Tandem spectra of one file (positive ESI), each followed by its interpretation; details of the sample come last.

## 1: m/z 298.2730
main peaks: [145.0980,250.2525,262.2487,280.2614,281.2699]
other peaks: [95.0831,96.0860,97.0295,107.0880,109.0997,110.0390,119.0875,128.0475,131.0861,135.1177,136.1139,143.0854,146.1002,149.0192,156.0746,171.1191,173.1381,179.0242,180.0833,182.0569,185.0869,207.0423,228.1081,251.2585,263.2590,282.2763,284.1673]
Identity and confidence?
A weak lead: SPB 18:2;O2, C18H35NO2, [M+H]+. Confidence 0.56. Elutes at 5.2 min.
Assigned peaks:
280.2614 = C18H34NO+ (loss of H2O)
250.2525 = C17H32N+ (loss of CH4O2)

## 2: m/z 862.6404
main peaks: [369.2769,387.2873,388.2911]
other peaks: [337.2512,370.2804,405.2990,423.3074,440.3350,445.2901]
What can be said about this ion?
Best ion formula, uncertain: C50H88NO10+. Another ion of the same compound would help confirm this. Confidence 0.86. Elutes at 5.6 min.
Assigned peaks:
440.3350 = C25H46NO5+
423.3074 = C25H43O5+
405.2990 = C25H41O4+
387.2873 = C25H39O3+
369.2769 = C25H37O2+
337.2512 = C24H33O+

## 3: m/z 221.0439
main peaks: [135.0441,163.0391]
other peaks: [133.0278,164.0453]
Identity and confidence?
Likely formula C11H8O5 ([M+H]+, ion C11H9O5+). Confidence 0.84. Elutes at 5.5 min.
Assigned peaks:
163.0391 = C9H7O3+ (loss of C2H2O2)
135.0441 = C8H7O2+ (loss of C3H2O3)
133.0278 = C8H5O2+ (loss of C3H4O3)

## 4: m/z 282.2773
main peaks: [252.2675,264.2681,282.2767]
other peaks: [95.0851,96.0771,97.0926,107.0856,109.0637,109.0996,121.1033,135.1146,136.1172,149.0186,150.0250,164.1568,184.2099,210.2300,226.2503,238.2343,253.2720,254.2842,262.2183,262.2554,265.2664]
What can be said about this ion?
Likely formula C18H35NO ([M+H]+, ion C18H36NO+). A better scan would help confirm this. Confidence 0.77. Elutes at 5.4 min.
Assigned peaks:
282.2767 = C18H36NO+ precursor
264.2681 = C18H34N+ (loss of H2O)
254.2842 = C17H36N+ (loss of CO)
252.2675 = C17H34N+ (loss of CH2O)
109.0637 = C7H9O+
107.0856 = C8H11+
95.0851 = C7H11+

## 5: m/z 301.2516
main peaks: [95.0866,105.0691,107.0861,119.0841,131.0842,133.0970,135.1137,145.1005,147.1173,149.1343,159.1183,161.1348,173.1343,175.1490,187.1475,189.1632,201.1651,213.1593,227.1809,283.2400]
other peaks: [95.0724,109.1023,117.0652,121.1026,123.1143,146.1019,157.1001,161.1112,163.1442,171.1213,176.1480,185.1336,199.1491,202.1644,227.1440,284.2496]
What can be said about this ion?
Best ion formula, uncertain: C21H33O+. Possibly formed in the source. Elutes at 5.2 min.

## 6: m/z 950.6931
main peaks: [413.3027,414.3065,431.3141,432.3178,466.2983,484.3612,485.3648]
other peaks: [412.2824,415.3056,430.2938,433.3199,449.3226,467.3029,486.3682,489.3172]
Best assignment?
[2M+NH4]+ of C27H46O6; probably CC(CCCC(CO)C(=O)O)C1CCC2C3C(O)CC4CC(O)CCC4(C)C3CC(O)C12C or a near isomer. Likely class: Steroids and steroid derivatives. Another ion of the same compound would help confirm this. Confidence 0.71. Elutes at 5.2 min.
Assigned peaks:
489.3172 = C29H45O6+
484.3612 = C27H50NO6+
466.2983 = C22H44NO9+
449.3226 = C27H45O5+
431.3141 = C27H43O4+
430.2938 = C26H40NO4+
413.3027 = C27H41O3+
412.2824 = C26H38NO3+

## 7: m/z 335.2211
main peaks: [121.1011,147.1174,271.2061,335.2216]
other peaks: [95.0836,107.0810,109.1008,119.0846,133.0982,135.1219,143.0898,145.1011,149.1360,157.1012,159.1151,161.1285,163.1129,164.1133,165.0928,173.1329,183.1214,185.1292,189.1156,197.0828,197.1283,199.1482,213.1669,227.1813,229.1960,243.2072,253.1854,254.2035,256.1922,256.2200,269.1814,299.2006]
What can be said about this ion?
Ion formula C20H31O4+; adduct and structure open. Elutes at 5.4 min.

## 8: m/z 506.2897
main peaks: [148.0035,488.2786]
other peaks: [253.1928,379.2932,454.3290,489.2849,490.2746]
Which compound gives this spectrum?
[M+Na]+ of C26H45NO5S; probably Taurolithocholic acid, CC(CCC(=O)NCCS(=O)(=O)O)C1CCC2C3CCC4CC(O)CCC4(C)C3CCC12C or a near isomer. Confidence 0.75. Elutes at 5.3 min.
Assigned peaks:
488.2786 = C26H43NNaO4S+ (loss of H2O)
379.2932 = C25H40NaO+
148.0035 = C2H7NNaO3S+

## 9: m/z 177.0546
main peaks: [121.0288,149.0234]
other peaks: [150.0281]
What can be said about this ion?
Tentatively Monoethyl phthalate, CCOC(=O)c1ccccc1C(=O)O (C10H10O4, [M+H-H2O]+). Likely class: Benzene and substituted derivatives. Confidence 0.60. Elutes at 4.9 min.
Assigned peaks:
149.0234 = C8H5O3+ (loss of C2H4)
121.0288 = C7H5O2+ (loss of C3H4O)
Chance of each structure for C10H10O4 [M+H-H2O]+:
Monoethyl phthalate, CCOC(=O)c1ccccc1C(=O)O 0.60
other 0.40

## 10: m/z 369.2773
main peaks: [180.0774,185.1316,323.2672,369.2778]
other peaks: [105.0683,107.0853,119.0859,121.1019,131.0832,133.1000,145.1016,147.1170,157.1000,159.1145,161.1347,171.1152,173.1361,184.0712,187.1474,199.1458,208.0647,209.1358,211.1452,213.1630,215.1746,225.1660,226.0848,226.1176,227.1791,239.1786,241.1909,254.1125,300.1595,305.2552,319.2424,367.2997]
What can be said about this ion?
Ion formula C25H37O2+; adduct and structure open. Some main peaks are unassigned, so the spectrum may be mixed. Elutes at 5.7 min.

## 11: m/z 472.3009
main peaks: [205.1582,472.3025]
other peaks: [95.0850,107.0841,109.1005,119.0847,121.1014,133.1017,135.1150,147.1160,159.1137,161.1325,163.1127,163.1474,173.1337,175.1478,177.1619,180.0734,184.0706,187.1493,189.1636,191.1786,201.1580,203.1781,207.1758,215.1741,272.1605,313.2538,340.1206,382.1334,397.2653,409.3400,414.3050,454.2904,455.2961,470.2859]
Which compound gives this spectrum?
[M+Na]+ of C26H43NO5; probably glycodeoxycholic acid, CC(CCC(=O)NCC(=O)O)C1CCC2C3CCC4CC(O)CCC4(C)C3CC(O)C12C or a near isomer. Likely class: Steroids and steroid derivatives. A better scan would help confirm this. Confidence 0.86. Elutes at 5.2 min.
Assigned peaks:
472.3025 = C26H43NNaO5+ precursor
454.2904 = C26H41NNaO4+ (loss of H2O)
272.1605 = C15H23NNaO2+
205.1582 = C14H21O+
203.1781 = C15H23+
191.1786 = C14H23+
189.1636 = C14H21+
177.1619 = C13H21+
175.1478 = C13H19+
163.1474 = C12H19+
161.1325 = C12H17+
147.1160 = C11H15+
121.1014 = C9H13+
119.0847 = C9H11+
109.1005 = C8H13+
107.0841 = C8H11+
95.0850 = C7H11+
Chance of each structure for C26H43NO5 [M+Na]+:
glycodeoxycholic acid, CC(CCC(=O)NCC(=O)O)C1CCC2C3CCC4CC(O)CCC4(C)C3CC(O)C12C 0.43
CC(CCC(=O)NCC(=O)O)C1CCC2C3C(O)CC4CCCCC4(C)C3CC(O)C12C (in silico) 0.06
Glycohyodeoxycholic acid, CC(CCC(=O)NCC(=O)O)C1CCC2C3CC(O)C4CC(O)CCC4(C)C3CCC12C 0.03
CC(CCC(=O)O)C1CCC2C3CCC4CC(OC(=O)CN)CCC4(C)C3CC(O)C12C 0.03
other 0.45

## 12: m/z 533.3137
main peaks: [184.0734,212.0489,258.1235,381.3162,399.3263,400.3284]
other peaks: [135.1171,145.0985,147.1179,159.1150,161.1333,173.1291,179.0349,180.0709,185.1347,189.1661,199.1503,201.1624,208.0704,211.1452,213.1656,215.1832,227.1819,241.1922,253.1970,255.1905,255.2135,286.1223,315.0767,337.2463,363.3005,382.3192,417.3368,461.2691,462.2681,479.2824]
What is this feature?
Neutral losses: 3 H2O to 479.2824. By mass alone: 135.1171 C10H15+. Elutes at 4.9 min.

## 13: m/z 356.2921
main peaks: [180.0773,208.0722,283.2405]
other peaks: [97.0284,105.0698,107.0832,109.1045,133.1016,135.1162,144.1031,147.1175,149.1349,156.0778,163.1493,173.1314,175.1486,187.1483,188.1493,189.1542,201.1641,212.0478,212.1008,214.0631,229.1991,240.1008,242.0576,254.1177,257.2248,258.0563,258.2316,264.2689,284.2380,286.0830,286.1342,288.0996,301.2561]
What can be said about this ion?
Ion formula C24H38NO+; adduct and structure open. A better scan would help confirm this. Some main peaks are unassigned, so the spectrum may be mixed. Elutes at 5.2 min.

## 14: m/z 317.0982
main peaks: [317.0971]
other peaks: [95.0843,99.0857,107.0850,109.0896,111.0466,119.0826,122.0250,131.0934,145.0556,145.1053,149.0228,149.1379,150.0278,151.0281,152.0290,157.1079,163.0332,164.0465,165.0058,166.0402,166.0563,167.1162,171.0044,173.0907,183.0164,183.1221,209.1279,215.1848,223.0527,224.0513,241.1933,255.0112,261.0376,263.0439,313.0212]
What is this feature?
Best ion formula, uncertain: C15H18NaO6+. Elutes at 5.5 min.

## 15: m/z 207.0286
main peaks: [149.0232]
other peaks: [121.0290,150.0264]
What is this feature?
Formula candidates: C10H7O5+ (46% of fragment height). Neutral losses: C3H2O3 to 121.0290. Elutes at 4.8 min.

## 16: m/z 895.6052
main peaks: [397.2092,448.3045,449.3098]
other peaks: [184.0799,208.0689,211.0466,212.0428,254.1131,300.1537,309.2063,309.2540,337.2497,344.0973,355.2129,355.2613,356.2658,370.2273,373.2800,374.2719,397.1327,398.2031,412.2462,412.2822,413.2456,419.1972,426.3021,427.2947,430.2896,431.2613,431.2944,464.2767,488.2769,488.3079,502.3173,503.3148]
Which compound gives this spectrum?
Best ion formula, uncertain: C52H83N2O10+. A better scan would help confirm this. Confidence 0.82. Elutes at 4.8 min.
Assigned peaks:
503.3148 = C33H43O4+
502.3173 = C32H42N2O3+•
488.2769 = C31H38NO4+
464.2767 = C29H38NO4+
448.3045 = C26H42NO5+
431.2944 = C30H39O2+
431.2613 = C22H39O8+
427.2947 = C26H39N2O3+
426.3021 = C20H44NO8+
412.2822 = C26H38NO3+
412.2462 = C25H34NO4+
397.2092 = C23H29N2O4+
397.1327 = C28H17N2O+
355.2613 = C24H35O2+
344.0973 = C14H18NO9+
337.2497 = C24H33O+
309.2540 = C18H33N2O2+
309.2063 = C18H29O4+
211.0466 = C9H9NO5+•
184.0799 = C5H14NO6+

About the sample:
Source given for the study: animalia
Instrument: maXis
Preparation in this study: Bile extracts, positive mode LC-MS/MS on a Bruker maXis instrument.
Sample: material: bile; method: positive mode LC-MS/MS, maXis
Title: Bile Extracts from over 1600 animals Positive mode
